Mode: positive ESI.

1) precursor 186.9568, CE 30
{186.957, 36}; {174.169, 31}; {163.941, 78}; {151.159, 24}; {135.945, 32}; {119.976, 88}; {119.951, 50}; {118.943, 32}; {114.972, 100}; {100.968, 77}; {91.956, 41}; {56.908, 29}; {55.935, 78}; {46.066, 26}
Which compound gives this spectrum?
Likely inorganic or metal-containing ion. (p = 0.80). Retention 5.3 min.

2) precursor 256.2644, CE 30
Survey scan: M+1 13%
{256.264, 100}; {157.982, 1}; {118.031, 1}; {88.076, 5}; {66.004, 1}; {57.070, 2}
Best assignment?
Likely formula C16H33NO ([M+H]+, ion C16H34NO+). (p = 0.86). Retention 5.3 min.
Peaks:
  256.264: precursor
  88.076: C4H10NO+ loss of C12H24
  57.070: C4H9+ loss of C12H25NO
Candidates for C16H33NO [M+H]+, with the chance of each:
  4-Dodecylmorpholine, CCCCCCCCCCCCN1CCOCC1 21%
  other 79%

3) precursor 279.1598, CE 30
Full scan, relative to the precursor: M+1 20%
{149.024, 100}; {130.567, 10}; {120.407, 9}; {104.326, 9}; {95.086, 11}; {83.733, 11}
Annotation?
Composition C16H23O4+; not identified further. Likely class: Benzene and substituted derivatives. A better scan would help confirm this. (p = 0.98). Retention 5.3 min.
Peaks:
  149.024: C8H5O3+ loss of C8H18O
  95.086: C7H11+ loss of C9H12O4

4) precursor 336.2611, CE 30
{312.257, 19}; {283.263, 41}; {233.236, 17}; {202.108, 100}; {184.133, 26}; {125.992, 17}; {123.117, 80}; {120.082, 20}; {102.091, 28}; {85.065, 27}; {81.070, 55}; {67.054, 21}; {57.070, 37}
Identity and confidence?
Likely multiply charged ion. This ion alone may not settle the call. (p = 0.90). Retention 5.3 min.

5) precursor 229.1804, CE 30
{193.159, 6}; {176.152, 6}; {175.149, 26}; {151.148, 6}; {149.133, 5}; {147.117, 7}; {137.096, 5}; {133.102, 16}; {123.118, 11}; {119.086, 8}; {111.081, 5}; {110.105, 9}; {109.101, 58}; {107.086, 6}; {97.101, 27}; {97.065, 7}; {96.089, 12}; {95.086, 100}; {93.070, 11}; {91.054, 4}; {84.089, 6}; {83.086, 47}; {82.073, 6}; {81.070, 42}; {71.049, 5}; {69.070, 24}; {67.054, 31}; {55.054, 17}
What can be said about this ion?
Likely formula C13H24O3 ([M+H]+, ion C13H25O3+). (p = 0.86) The spectrum may be mixed. Retention 5.3 min.
Peaks:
  193.159: C13H21O+ loss of 2 H2O
  175.149: C13H19+ loss of 3 H2O
  151.148: C11H19+ loss of C2H6O3
  149.133: C11H17+ loss of C2H8O3
  147.117: C11H15+ loss of C2H10O3
  133.102: C10H13+ loss of C3H12O3
  123.118: C9H15+ loss of C4H10O3
  119.086: C9H11+ loss of C4H14O3
  111.081: C7H11O+ loss of C6H14O2
  109.101: C8H13+ loss of C5H12O3
  107.086: C8H11+ loss of C5H14O3
  97.101: C7H13+ loss of C6H12O3
  97.065: C6H9O+ loss of C7H16O2
  95.086: C7H11+ loss of C6H14O3
  93.070: C7H9+ loss of C6H16O3
  91.054: C7H7+ loss of C6H18O3
  83.086: C6H11+ loss of C7H14O3
  81.070: C6H9+ loss of C7H16O3
  71.049: C4H7O+ loss of C9H18O2
  69.070: C5H9+ loss of C8H16O3
  67.054: C5H7+ loss of C8H18O3
  55.054: C4H7+ loss of C9H18O3
Candidates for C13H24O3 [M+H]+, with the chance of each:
  12-keto tridecanoic acid, CC(=O)CCCCCCCCCCC(=O)O 15%
  other 85%

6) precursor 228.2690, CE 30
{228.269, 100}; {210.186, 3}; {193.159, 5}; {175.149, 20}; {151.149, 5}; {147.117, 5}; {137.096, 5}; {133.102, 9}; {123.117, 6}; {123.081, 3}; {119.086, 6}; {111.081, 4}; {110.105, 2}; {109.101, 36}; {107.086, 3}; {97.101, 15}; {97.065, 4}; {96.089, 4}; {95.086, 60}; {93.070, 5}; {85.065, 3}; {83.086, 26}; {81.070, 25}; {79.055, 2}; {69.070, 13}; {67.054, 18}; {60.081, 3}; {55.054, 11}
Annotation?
Tentative composition C15H34N+. The spectrum may be mixed. Retention 5.4 min.

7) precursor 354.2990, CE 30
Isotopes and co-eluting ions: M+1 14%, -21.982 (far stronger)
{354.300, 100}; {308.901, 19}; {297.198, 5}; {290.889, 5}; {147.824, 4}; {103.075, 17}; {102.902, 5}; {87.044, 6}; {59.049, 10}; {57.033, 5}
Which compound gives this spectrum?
Composition C19H41NNaO3+; not identified further. This ion alone may not settle the call. Retention 5.4 min.

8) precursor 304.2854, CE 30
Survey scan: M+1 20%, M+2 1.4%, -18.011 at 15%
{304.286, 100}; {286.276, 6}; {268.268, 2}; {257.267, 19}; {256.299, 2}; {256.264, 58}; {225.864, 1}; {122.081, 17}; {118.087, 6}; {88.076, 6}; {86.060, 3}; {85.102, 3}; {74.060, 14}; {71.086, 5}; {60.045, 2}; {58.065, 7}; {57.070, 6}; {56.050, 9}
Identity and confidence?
[M+H]+ of C17H37NO3; a weak lead is N,N-bis(2-hydroxyethyl)tridecan-1-amine oxide, CCCCCCCCCCCCC[N+]([O-])(CCO)CCO or something close to it. Likely class: Organonitrogen compounds. (p = 0.54). Retention 5.4 min.
Peaks:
  304.286: precursor
  286.276: C17H36NO2+ loss of H2O
  256.264: C16H34NO+ loss of CH4O2
  122.081: C4H12NO3+ loss of C13H26
  118.087: C5H12NO2+ loss of C12H26O
  88.076: C4H10NO+
  86.060: C4H8NO+
  85.102: C6H13+
  74.060: C3H8NO+
  71.086: C5H11+
  58.065: C3H8N+
  57.070: C4H9+
  56.050: C3H6N+
Candidates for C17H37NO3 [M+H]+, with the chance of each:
  N,N-bis(2-hydroxyethyl)tridecan-1-amine oxide, CCCCCCCCCCCCC[N+]([O-])(CCO)CCO 54%
  other 46%

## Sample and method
Instrument: Thermo Orbitrap Exploris 120
Method: positive ion mode
Material: sterilized milk culture
Treatment: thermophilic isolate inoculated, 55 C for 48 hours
Strain: isolate FR1
Group: thermophile
Run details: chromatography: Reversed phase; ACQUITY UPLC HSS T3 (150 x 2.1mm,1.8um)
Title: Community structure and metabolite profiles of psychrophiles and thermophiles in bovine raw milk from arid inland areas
